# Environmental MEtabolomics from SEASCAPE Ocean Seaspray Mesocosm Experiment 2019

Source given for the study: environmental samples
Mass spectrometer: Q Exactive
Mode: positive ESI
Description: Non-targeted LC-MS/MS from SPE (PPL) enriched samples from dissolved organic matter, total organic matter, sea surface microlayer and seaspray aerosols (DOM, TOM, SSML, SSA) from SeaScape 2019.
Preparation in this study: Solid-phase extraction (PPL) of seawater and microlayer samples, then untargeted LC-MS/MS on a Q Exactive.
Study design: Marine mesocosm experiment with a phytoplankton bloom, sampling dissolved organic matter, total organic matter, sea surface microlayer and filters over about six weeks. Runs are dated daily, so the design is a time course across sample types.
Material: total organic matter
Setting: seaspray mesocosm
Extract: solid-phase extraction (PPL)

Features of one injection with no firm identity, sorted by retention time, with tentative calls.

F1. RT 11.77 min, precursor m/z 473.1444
tall [30-100%]: 149.0235 [C8H5O3+], 193.0497 [C10H9O4+], 341.0659 [C18H13O7+], 359.0765 [C18H15O8+], 385.0922 [C20H17O8+ loss of C4H8O2], 429.1183 [C22H21O9+ loss of C2H4O] | medium [5-30%]: 150.0268, 175.0391 [C10H7O3+], 194.0530, 342.0691, 360.0799, 386.0956, 430.1217, 473.1436 [C24H25O10+ (precursor)]
Result: Tentatively O=C1OCCOCCOC(=O)c2cccc(c2)C(=O)OCCOCCOC(=O)c2cccc1c2 or a related isomer (C24H24O10, [M+H]+).
Candidates for C24H24O10 [M+H]+, with the chance of each: O=C1OCCOCCOC(=O)c2ccc(cc2)C(=O)OCCOCCOC(=O)c2ccc1cc2, p=0.30; O=C1OCCOCCOC(=O)c2cccc(c2)C(=O)OCCOCCOC(=O)c2cccc1c2, p=0.10; O=C1OCCOCCOC(=O)c2ccccc2C(=O)OCCOCCOC(=O)c2ccccc21, p=0.05; none of these, p=0.55

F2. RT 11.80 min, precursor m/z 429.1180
tall [30-100%]: 149.0235 [C8H5O3+], 193.0498 [C10H9O4+], 341.0660 [C18H13O7+ loss of C4H8O2], 359.0766 [C18H15O8+ loss of C4H6O], 385.0923 [C20H17O8+ loss of C2H4O] | medium [5-30%]: 102.0549, 135.0806 [C9H11O+], 173.0963 [C12H13O+], 175.0392 [C10H7O3+], 234.1127, 342.0698, 386.0958, 429.1180 [C22H21O9+ (precursor)] | short [0-5%]: 219.0657 [C12H11O4+]
Result: Likely formula C22H20O9 ([M+H]+, ion C22H21O9+).
Candidates for C22H20O9 [M+H]+, with the chance of each: O=C1OCCOCCOC(=O)c2cccc(c2)C(=O)OCCOC(=O)c2cccc1c2, p=0.27; O=C1OCCOCCOC(=O)c2ccc(cc2)C(=O)OCCOC(=O)c2ccc1cc2, p=0.27; none of these, p=0.46

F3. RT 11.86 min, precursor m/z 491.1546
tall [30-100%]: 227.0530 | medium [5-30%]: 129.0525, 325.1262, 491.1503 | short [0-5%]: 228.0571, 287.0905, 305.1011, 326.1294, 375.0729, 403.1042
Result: Ion formula C24H27O11+; adduct and structure open. This scan alone may not settle the call.

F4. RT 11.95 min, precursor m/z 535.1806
tall [30-100%]: 227.0526 [C8H12NaO6+] | medium [5-30%]: 99.0077 [C4H3O3+], 129.0521 [C4H10NaO3+], 157.0493 [C7H9O4+], 193.0502 [C10H9O4+], 281.1002 [C12H18NaO6+], 325.1256 [C14H22NaO7+], 375.1407 [C18H24NaO7+], 419.0949 [C18H20NaO10+], 473.3524 | short [0-5%]: 149.0244, 273.1354, 322.2574, 516.3871
Result: Best ion formula, uncertain: C24H32NaO12+.

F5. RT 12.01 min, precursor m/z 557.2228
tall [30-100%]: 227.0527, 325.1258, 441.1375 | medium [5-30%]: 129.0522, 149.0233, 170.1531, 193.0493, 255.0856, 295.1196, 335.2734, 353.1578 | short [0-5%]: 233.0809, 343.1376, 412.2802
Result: Best ion formula, uncertain: C26H37O13+. Another ion of the same compound would help confirm this.

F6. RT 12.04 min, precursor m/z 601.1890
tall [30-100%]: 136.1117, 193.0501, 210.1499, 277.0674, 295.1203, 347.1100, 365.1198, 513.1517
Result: Ion formula C28H34NaO13+; adduct and structure open. This scan alone may not settle the call.

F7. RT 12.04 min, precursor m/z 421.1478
tall [30-100%]: 149.0234 [C8H5O3+], 193.0496 [C10H9O4+] | medium [5-30%]: 69.0697 [C5H9+], 194.0529, 217.0860 [C13H13O3+], 305.1011 [C16H17O6+], 380.1082, 421.1496 [C21H25O9+ (precursor)] | short [0-5%]: 143.0338, 150.0268, 255.0855, 261.1119, 305.0651, 354.2435
Result: Best ion formula, uncertain: C21H25O9+.

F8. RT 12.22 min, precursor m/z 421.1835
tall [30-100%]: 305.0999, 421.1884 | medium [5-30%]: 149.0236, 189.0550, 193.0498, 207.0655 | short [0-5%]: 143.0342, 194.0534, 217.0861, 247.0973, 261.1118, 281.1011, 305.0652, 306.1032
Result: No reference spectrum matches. Formula: undetermined. Small ions: 143.0342 C6H7O4+.

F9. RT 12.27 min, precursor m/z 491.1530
tall [30-100%]: 375.1418 [C18H24NaO7+], 491.1528 [C22H28NaO11+ (precursor)] | medium [5-30%]: 193.0502 [C10H9O4+], 277.0688 [C12H14NaO6+], 295.1184 [C15H19O6+], 375.0738, 376.1440, 393.1531 | short [0-5%]: 139.0740, 149.0237 [C8H5O3+], 227.0530 [C8H12NaO6+], 257.0808 [C15H13O4+], 278.0739, 281.1067
Result: Likely formula C22H28O11 ([M+Na]+, ion C22H28NaO11+).

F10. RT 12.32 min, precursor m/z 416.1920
tall [30-100%]: 149.0237 [C8H5O3+], 163.0394 [C9H7O3+], 189.0545 [C11H9O3+], 207.0649 [C11H11O4+], 283.0814 [C13H15O7+], 323.1137 | medium [5-30%]: 117.0553 [C5H9O3+], 179.1071 [C11H15O2+], 183.0873 [C6H15O6+], 193.0506, 208.0620, 232.2935, 370.2144, 384.1642 [C18H26NO8+ loss of CH4O]
Result: Likely formula C19H26O9 ([M+NH4]+, ion C19H30NO9+).

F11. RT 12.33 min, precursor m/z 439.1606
tall [30-100%]: 149.0235 [C8H5O3+], 235.0967 [C13H15O4+] | medium [5-30%]: 69.0697 [C5H9+], 89.0596 [C4H9O2+], 115.0753 [C6H11O2+], 150.0917, 161.0965 [C11H13O+], 167.0336 [C8H7O4+], 189.0546 [C11H9O3+], 193.0494 [C10H9O4+], 207.0657 [C11H11O4+], 439.1668 | short [0-5%]: 119.0856 [C9H11+], 173.0953 [C12H13O+]
Result: Best ion formula, uncertain: C21H27O10+.

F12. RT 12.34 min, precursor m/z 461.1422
tall [30-100%]: 257.0788 [C13H14NaO4+], 461.1417 [C21H26NaO10+ (precursor)] | medium [5-30%]: 149.0235 [C8H5O3+], 171.0055, 227.0530 [C8H12NaO6+], 235.0966 [C13H15O4+], 258.0823 | short [0-5%]: 69.0698 [C5H9+], 129.0523 [C4H10NaO3+], 197.0418, 236.1004, 363.1414 [C17H24NaO7+ loss of C4H2O3], 373.0891 [C17H18NaO8+ loss of C4H8O2], 389.2509
Result: Likely formula C21H26O10 ([M+Na]+, ion C21H26NaO10+).

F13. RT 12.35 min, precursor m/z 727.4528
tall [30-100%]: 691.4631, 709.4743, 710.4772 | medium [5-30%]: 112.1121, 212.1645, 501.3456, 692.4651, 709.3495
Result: Best ion formula, uncertain: C41H63N2O9+. This scan alone may not settle the call.

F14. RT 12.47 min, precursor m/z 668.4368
tall [30-100%]: 88.0392 [C3H6NO2+], 111.0804 [C7H11O+], 121.1012 [C9H13+], 155.1067 [C9H15O2+], 280.1911 [C16H26NO3+], 298.2016 [C16H28NO4+] | medium [5-30%]: 107.0855 [C8H11+], 119.0855 [C9H11+], 133.1013 [C10H13+], 135.1169 [C10H15+], 137.0962 [C9H13O+], 167.1067 [C10H15O2+], 175.1482 [C13H19+], 299.2045
Result: Best ion formula, uncertain: C36H62NO10+.

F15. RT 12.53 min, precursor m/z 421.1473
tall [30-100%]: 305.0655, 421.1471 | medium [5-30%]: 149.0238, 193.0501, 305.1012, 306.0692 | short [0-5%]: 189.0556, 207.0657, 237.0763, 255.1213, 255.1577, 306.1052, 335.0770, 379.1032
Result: Likely formula C19H26O9 ([M+Na]+, ion C19H26NaO9+).

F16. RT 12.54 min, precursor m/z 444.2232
tall [30-100%]: 149.0237 [C8H5O3+], 150.0270 | medium [5-30%]: 163.0395 [C9H7O3+], 189.0551 [C11H9O3+], 190.0584, 193.0498 [C10H9O4+], 194.0532, 207.0661 [C11H11O4+], 341.0667, 342.0696 | short [0-5%]: 151.0282, 233.0805, 283.0810 [C13H15O7+], 323.1144
Result: Likely formula C21H30O9 ([M+NH4]+, ion C21H34NO9+).

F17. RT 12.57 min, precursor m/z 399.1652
tall [30-100%]: 149.0237 [C8H5O3+], 163.0387 [C9H7O3+], 207.0646 [C11H11O4+], 234.0862, 262.0811 | medium [5-30%]: 59.0486 [C3H7O+], 92.0990, 141.8498, 169.0994, 179.8216, 189.0541 [C11H9O3+], 192.2180, 193.0499 [C10H9O4+], 283.0815 [C13H15O7+]
Result: Best ion formula, uncertain: C19H27O9+. This scan alone may not settle the call.

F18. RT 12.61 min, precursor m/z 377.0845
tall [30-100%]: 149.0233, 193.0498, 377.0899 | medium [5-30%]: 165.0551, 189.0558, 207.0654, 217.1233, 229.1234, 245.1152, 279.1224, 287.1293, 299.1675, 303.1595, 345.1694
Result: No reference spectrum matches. Formula: undetermined.

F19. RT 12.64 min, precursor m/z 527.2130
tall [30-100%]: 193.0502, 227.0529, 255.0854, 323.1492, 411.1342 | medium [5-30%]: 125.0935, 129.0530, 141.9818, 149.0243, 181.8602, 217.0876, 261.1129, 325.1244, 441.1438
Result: Best ion formula, uncertain: C25H35O12+. Another ion of the same compound would help confirm this.

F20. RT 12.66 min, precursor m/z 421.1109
tall [30-100%]: 193.0499 [C10H9O4+], 421.1110 [C18H22NaO10+ (precursor)] | medium [5-30%]: 149.0236 [C8H5O3+], 217.0862 [C13H13O3+], 255.0862 [C12H15O6+], 261.1122 [C15H17O4+], 305.0640 [C13H14NaO7+] | short [0-5%]: 69.0699 [C5H9+], 143.0340 [C6H7O4+], 150.0272, 194.0531, 207.0661 [C11H11O4+], 279.1224 [C15H19O5+], 323.1489
Result: Likely formula C18H22O10 ([M+Na]+, ion C18H22NaO10+). Another ion of the same compound would help confirm this.

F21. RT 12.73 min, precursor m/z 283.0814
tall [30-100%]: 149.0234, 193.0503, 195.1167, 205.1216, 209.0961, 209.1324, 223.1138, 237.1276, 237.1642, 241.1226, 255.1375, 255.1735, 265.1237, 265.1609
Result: Ion formula C13H15O7+; adduct and structure open. This scan alone may not settle the call.

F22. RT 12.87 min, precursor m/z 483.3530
tall [30-100%]: 59.0490 [C3H7O+], 117.0911 [C6H13O2+], 255.0840 | medium [5-30%]: 131.0714, 149.0241 [C8H5O3+], 153.0166, 157.0846, 193.0505, 237.0755, 251.0900, 255.0493, 269.0989, 353.1587, 367.1014
Result: Likely PPG (8), CC(O)COC(C)COC(C)COC(C)COC(C)COC(C)COC(C)COC(C)CO (C24H50O9, [M+H]+). This scan alone may not settle the call.
Candidates for C24H50O9 [M+H]+, with the chance of each: PPG (8), CC(O)COC(C)COC(C)COC(C)COC(C)COC(C)COC(C)COC(C)CO, p=0.76; CC(O)COC(C)COC(C)COC(C)COCC(C)OCC(C)OCC(C)OCC(C)O, p=0.05; none of these, p=0.19

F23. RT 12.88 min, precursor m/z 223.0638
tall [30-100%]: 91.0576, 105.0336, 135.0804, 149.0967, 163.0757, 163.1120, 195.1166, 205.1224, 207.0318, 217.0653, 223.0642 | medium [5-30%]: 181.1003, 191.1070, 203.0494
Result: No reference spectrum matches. Formula: undetermined. Small ions: 135.0804 C9H11O+.

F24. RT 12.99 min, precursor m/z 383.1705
tall [30-100%]: 149.0232 [C8H5O3+], 189.0547 [C11H9O3+], 207.0651 [C11H11O4+], 249.0757 [C13H13O5+], 267.0862 [C13H15O6+], 307.1177 [C16H19O6+ loss of C3H8O2] | medium [5-30%]: 59.0488 [C3H7O+], 253.1066 [C13H17O5+], 293.1380 [C16H21O5+ loss of C3H6O3] | short [0-5%]: 105.0699 [C8H9+], 107.0859 [C8H11+], 147.1172 [C11H15+], 185.0955 [C13H13O+], 203.1068 [C13H15O2+]
Result: Likely formula C19H26O8 ([M+H]+, ion C19H27O8+). Class: Benzene and substituted derivatives.

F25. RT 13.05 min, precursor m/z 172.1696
tall [30-100%]: 172.1697 [C10H22NO+ (precursor)] | medium [5-30%]: 116.1069 [C6H14NO+ (*N(CCCC)C(C)=O)], 130.1591 [C8H20N+ loss of C2H2O] | short [0-5%]: 60.0442 [C2H6NO+]
Result: Likely N,N-Dibutylacetamide, CCCCN(CCCC)C(C)=O (C10H21NO, [M+H]+).
Candidates for C10H21NO [M+H]+, with the chance of each: N,N-Dibutylacetamide, CCCCN(CCCC)C(C)=O, p=0.71; none of these, p=0.29

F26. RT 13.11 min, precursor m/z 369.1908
tall [30-100%]: 149.0234 [C8H5O3+], 253.1071 [C13H17O5+], 293.1385 [C16H21O5+ loss of C3H8O2] | medium [5-30%]: 59.0490 [C3H7O+], 167.0340 [C8H7O4+], 189.0546 [C11H9O3+], 207.0652 [C11H11O4+] | short [0-5%]: 69.0695, 156.1021, 163.0389 [C9H7O3+], 185.0447, 193.0486 [C10H9O4+], 235.0957, 327.0776
Result: Likely formula C19H28O7 ([M+H]+, ion C19H29O7+).

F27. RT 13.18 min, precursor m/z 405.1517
tall [30-100%]: 405.1542 [C19H26NaO8+ (precursor)] | medium [5-30%]: 289.0684 [C13H14NaO6+], 305.0649, 305.1013 [C16H17O6+] | short [0-5%]: 119.0855 [C9H11+], 135.0801 [C9H11O+], 139.0727 [C6H12NaO2+], 149.0234 [C8H5O3+], 185.0952 [C13H13O+], 295.1345
Result: Likely formula C19H26O8 ([M+Na]+, ion C19H26NaO8+).

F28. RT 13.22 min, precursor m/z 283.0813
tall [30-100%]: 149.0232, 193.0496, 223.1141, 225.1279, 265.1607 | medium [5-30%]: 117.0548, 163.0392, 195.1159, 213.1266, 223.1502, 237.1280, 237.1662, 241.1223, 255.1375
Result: Likely formula C13H14O7 ([M+H]+, ion C13H15O7+).

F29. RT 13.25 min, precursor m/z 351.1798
tall [30-100%]: 149.0235 [C8H5O3+], 163.0391 [C9H7O3+], 207.0654 [C11H11O4+], 217.0861 [C13H13O3+] | medium [5-30%]: 59.0490 [C3H7O+], 69.0697 [C5H9+], 283.0815, 351.1832 [C19H27O6+ (precursor)] | short [0-5%]: 117.0547, 150.0267, 193.0499 [C10H9O4+], 218.0897, 235.0963, 275.1279 [C16H19O4+ loss of C3H8O2]
Result: Best ion formula, uncertain: C19H27O6+. Class: Benzene and substituted derivatives.
